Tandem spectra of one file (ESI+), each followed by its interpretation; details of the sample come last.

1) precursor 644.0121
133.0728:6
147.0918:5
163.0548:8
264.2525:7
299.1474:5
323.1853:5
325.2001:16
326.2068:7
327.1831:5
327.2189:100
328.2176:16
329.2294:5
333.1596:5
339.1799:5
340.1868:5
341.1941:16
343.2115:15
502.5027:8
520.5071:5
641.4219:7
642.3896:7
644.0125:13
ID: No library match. No formula scored well. Fragments with one fitting formula: 163.0548 C13H7+. Retention time: 366 s.

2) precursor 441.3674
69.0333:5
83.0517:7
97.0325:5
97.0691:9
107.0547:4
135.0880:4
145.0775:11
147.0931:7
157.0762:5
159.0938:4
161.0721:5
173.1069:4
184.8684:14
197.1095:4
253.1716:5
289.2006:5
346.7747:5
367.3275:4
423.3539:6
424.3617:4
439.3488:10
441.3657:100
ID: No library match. No formula scored well. Fragments with one fitting formula: 173.1069 C11H13N2+, 69.0333 C4H5O+. Retention time: 536 s.

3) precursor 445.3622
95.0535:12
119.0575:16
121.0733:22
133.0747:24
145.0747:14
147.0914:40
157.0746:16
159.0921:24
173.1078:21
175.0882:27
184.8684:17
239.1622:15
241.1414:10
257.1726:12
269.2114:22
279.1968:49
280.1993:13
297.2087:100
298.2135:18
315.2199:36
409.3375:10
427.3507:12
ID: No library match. No formula scored well. Losses from the precursor: H2O to 427.3507. Fragments with one fitting formula: 173.1078 C11H13N2+. Retention time: 533 s.

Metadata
Mass spectrometer: maXis
Study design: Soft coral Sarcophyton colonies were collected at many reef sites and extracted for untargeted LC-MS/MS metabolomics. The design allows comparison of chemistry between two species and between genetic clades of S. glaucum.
Run type: standard
Method: C18 reverse phase, ESI positive, maXis
Extract: dichloromethane-methanol (1:1)
Study: Sarcophyton coral samples from Palau
Repository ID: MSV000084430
